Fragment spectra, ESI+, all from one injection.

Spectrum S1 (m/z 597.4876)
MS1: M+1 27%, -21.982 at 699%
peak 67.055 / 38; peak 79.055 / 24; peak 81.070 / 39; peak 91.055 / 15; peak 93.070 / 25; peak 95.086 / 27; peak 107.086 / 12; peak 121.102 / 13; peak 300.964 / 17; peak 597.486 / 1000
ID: By mass alone: 95.086 C7H11+, 93.070 C7H9+, 81.070 C6H9+, 79.055 C6H7+, 67.055 C5H7+. No confident formula. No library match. Retention 11.4 min. CE 40.

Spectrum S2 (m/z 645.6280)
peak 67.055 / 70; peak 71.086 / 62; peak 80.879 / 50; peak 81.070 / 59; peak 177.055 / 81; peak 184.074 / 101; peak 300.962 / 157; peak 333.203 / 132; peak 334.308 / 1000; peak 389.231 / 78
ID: [2M+Na]+ of C20H41NO; a weak lead is Icosanamide, CCCCCCCCCCCCCCCCCCCC(N)=O or something close to it. Class: Fatty Acyls. Another ion of the same compound would help confirm this. (p = 0.51) The spectrum may be mixed. Retention 11.4 min. CE 40.

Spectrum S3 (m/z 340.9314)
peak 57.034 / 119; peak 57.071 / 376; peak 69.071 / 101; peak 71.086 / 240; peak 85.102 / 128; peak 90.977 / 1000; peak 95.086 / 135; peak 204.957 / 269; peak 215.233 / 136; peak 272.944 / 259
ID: By mass alone: 95.086 C7H11+, 85.102 C6H13+, 71.086 C5H11+, 57.071 C4H9+, 57.034 C3H5O+. No confident formula. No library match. The spectrum may be mixed. Retention 11.4 min. CE 40.

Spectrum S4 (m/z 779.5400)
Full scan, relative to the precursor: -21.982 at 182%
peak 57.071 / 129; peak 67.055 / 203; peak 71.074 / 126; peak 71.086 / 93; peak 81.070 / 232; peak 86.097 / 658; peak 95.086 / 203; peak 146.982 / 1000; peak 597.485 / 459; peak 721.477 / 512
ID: A weak lead: PC 34:3, C42H78NO8P, [M+Na]+. The selected precursor is its M+1 isotope peak. (p = 0.69). Retention 11.4 min. CE 40.

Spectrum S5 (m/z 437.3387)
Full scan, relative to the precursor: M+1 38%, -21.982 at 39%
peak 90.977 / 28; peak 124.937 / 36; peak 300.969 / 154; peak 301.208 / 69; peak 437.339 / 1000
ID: The ion is C28H46NaO2+. Another ion of the same compound would help confirm this. Retention 11.4 min. CE 40.

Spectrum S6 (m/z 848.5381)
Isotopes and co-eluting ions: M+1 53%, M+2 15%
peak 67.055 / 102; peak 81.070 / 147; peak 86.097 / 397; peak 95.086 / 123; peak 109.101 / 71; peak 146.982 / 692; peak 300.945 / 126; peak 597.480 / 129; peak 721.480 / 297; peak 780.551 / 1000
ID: By mass alone: 109.101 C8H13+, 95.086 C7H11+, 86.097 C5H12N+, 81.070 C6H9+, 67.055 C5H7+. Possible markers: 86.097 (leucine or isoleucine immonium). No confident formula. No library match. Retention 11.4 min. CE 40.

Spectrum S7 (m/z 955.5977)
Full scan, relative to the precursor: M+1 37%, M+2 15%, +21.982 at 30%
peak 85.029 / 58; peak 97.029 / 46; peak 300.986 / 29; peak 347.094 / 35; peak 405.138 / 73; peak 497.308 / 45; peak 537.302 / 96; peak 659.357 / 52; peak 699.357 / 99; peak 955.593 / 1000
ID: By mass alone: 97.029 C5H5O2+, 85.029 C4H5O2+. No confident formula. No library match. Retention 11.4 min. CE 40.

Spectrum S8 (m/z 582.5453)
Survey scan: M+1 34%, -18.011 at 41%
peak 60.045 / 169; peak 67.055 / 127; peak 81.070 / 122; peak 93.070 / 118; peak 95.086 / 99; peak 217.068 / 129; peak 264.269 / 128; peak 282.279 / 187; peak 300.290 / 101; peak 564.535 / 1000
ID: Precursor loses H2O to 564.535. Likely formula C36H71NO4 ([M+H]+, ion C36H72NO4+). (p = 0.97). Retention 11.4 min. CE 40.

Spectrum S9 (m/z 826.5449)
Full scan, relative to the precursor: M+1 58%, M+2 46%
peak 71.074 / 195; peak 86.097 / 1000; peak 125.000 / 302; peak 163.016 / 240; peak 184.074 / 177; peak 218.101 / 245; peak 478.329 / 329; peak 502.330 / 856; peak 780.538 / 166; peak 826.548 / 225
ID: By mass alone: 86.097 C5H12N+. No confident formula. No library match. Retention 11.4 min. CE 40.

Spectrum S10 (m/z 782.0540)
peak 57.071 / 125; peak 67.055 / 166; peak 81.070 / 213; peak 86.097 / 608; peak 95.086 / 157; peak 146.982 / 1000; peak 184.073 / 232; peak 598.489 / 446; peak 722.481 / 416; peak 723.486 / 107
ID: By mass alone: 95.086 C7H11+, 86.097 C5H12N+, 81.070 C6H9+, 67.055 C5H7+, 57.071 C4H9+. No confident formula. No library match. The spectrum may be mixed. Retention 11.4 min. CE 40.

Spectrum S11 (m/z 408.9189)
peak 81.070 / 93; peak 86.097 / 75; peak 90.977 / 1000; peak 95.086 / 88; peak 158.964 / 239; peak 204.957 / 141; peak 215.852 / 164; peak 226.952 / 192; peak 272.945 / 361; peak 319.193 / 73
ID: By mass alone: 95.086 C7H11+, 86.097 C5H12N+, 81.070 C6H9+. No confident formula. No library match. The spectrum may be mixed. Retention 11.4 min. CE 40.

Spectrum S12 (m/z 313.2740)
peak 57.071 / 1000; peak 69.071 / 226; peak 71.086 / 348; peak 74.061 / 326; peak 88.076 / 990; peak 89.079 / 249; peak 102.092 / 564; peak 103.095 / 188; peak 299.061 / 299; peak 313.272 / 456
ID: The ion is C19H37O3+. Possibly formed in the source. The spectrum may be mixed. Retention 11.4 min. CE 40.

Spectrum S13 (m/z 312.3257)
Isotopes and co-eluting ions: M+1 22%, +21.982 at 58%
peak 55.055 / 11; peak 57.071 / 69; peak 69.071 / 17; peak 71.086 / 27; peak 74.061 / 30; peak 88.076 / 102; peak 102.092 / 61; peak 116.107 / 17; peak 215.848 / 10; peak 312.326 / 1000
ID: [M+H]+ of C20H41NO; a weak lead is Icosanamide, CCCCCCCCCCCCCCCCCCCC(N)=O or something close to it. (p = 0.53). Retention 11.4 min. CE 40.
Chance of each structure for C20H41NO [M+H]+: Icosanamide, CCCCCCCCCCCCCCCCCCCC(N)=O 35%; something else 65%

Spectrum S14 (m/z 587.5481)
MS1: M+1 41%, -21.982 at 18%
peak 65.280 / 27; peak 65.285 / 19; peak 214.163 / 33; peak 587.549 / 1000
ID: The ion is C36H72N2NaO2+. Another ion of the same compound would help confirm this. Retention 11.4 min. CE 40.

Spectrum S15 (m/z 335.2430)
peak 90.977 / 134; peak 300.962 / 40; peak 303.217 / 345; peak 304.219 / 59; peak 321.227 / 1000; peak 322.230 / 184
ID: Precursor loses CH4O to 303.217. Ranked ion formulas (unconfirmed): C17H35O6+ (62% of fragment height). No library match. The spectrum may be mixed. Retention 11.4 min. CE 40.

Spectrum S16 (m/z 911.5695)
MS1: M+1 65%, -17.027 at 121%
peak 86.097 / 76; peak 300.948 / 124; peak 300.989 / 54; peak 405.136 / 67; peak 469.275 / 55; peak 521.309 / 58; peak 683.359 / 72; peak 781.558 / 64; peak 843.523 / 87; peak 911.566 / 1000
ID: By mass alone: 86.097 C5H12N+. Possible markers: 86.097 (leucine or isoleucine immonium). No confident formula. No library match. Retention 11.4 min. CE 40.

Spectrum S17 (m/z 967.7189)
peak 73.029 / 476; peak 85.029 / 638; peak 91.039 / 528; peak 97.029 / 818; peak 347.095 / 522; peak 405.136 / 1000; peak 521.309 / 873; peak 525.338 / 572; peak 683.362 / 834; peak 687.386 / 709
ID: By mass alone: 97.029 C5H5O2+, 91.039 C3H7O3+, 85.029 C4H5O2+, 73.029 C3H5O2+. No confident formula. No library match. The spectrum may be mixed. Retention 11.4 min. CE 40.

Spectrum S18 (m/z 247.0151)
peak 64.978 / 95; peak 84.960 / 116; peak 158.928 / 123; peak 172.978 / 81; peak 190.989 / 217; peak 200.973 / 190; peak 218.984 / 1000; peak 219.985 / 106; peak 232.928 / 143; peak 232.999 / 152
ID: Likely inorganic or metal-containing ion. (p = 0.80). Retention 11.4 min. CE 40.

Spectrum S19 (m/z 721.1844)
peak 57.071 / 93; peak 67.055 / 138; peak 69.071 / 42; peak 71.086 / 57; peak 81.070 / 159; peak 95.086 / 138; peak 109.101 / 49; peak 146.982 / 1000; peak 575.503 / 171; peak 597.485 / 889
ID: By mass alone: 95.086 C7H11+, 81.070 C6H9+, 71.086 C5H11+, 67.055 C5H7+, 57.071 C4H9+. No confident formula. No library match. The spectrum may be mixed. Retention 11.4 min. CE 40.

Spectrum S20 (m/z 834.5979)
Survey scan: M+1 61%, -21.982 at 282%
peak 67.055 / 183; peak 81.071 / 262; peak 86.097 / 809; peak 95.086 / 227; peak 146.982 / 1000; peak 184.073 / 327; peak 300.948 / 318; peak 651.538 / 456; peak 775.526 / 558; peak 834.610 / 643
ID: Precursor loses C3H9N to 775.526. Likely formula C46H86NO8P ([M+Na]+, ion C46H86NNaO8P+). Class: Glycerophospholipids. (p = 0.82). Retention 11.4 min. CE 40.

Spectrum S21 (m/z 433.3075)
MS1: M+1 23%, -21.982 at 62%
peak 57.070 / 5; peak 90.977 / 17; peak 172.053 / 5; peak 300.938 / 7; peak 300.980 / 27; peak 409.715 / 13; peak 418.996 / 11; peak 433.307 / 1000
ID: The ion is C28H42NaO2+. Another ion of the same compound would help confirm this. Retention 11.5 min. CE 40.

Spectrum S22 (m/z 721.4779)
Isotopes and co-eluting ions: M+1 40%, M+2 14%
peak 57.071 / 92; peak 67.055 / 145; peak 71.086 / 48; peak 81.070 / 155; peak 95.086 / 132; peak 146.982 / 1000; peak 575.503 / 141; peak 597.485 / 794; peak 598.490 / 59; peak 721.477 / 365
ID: By mass alone: 95.086 C7H11+, 81.070 C6H9+, 67.055 C5H7+, 57.071 C4H9+. Ranked ion formulas (unconfirmed): C39H71NaO8P+ (96% of fragment height). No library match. Retention 11.5 min. CE 40.

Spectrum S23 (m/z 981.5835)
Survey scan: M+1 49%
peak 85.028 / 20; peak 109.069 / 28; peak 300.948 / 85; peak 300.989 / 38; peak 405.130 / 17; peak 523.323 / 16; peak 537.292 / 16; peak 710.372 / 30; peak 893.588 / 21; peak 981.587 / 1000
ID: By mass alone: 85.028 C4H5O2+. No confident formula. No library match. Retention 11.5 min. CE 40.

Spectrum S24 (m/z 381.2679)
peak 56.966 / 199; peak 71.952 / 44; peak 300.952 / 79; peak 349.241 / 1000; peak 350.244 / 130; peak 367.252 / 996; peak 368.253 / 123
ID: Ranked ion formulas (unconfirmed): C19H41O5S+ (61% of fragment height). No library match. The spectrum may be mixed. Retention 11.5 min. CE 40.

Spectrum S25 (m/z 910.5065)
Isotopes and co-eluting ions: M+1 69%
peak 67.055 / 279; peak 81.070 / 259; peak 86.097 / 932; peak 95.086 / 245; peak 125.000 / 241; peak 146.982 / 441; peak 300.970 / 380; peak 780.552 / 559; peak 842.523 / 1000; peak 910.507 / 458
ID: By mass alone: 95.086 C7H11+, 86.097 C5H12N+, 81.070 C6H9+, 67.055 C5H7+. Possible markers: 86.097 (leucine or isoleucine immonium). No confident formula. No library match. Retention 11.5 min. CE 40.

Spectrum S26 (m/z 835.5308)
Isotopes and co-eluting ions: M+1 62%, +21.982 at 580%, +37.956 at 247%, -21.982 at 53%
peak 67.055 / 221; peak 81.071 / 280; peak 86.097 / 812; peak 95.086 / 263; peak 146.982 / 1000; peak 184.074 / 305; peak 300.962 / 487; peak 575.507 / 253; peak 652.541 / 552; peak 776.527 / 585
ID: By mass alone: 95.086 C7H11+, 86.097 C5H12N+, 81.071 C6H9+, 67.055 C5H7+. No confident formula. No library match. Retention 11.5 min. CE 40.

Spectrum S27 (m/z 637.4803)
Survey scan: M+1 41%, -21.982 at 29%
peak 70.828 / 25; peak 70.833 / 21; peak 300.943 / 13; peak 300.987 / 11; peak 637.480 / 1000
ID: Ion formula probably C39H66NaO5+. Another ion of the same compound would help confirm this. Retention 11.5 min. CE 40.

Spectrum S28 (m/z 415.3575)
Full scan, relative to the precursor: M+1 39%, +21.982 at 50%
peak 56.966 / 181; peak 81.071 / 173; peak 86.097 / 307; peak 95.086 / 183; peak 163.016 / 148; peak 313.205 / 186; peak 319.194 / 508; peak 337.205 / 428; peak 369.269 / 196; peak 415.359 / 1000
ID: By mass alone: 95.086 C7H11+, 86.097 C5H12N+, 81.071 C6H9+. No confident formula. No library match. Retention 11.5 min. CE 40.

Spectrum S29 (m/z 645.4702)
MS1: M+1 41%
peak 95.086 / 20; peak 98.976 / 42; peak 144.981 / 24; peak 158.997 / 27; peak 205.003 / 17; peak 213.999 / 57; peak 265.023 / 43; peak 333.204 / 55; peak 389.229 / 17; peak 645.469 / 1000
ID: Likely formula C37H66O7 ([M+Na]+, ion C37H66NaO7+). Retention 11.5 min. CE 40.

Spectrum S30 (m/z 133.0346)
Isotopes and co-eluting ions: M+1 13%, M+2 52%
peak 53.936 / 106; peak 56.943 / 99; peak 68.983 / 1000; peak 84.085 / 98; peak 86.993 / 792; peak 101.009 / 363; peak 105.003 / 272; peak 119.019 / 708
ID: Probably not a sample metabolite as such: magnesium adduct ion, MgC3H9O4+. (p = 0.97). Retention 11.5 min. CE 40.

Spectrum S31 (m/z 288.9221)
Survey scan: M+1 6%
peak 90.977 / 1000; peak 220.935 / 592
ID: Likely inorganic or metal-containing ion. (p = 0.80). Retention 11.5 min. CE 40.

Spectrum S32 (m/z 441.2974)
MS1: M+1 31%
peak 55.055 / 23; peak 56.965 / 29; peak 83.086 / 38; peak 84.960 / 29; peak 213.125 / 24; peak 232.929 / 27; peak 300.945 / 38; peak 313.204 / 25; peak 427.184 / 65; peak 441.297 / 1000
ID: By mass alone: 83.086 C6H11+, 55.055 C4H7+. No confident formula. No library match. Retention 11.5 min. CE 40.

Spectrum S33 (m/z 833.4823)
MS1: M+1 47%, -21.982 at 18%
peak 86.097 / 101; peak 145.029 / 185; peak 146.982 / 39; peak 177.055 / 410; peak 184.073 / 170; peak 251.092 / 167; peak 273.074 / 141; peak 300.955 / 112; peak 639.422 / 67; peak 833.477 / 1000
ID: By mass alone: 86.097 C5H12N+. No confident formula. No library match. Retention 11.5 min. CE 40.

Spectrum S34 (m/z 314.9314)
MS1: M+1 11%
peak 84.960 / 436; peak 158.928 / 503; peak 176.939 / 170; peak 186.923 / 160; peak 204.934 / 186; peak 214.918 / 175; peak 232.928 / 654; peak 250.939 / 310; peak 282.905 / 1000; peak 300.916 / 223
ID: Likely inorganic or metal-containing ion. (p = 0.80). Retention 11.5 min. CE 40.

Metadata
Sample origin: Triticum aestivum
Acquired on: Thermo Q Exactive HF-X Orbitrap
Material: grain
Method: positive polarity, C18
Strain: Zhengmai 7698
Extract: 80% methanol
Run details: cultivar: ZM7698; sample source: wheat grains
Data set: Comparative untargeted metabolomics analysis the wheat grains in cultivars zhengmai 7698 and zhoumai 22
Accession: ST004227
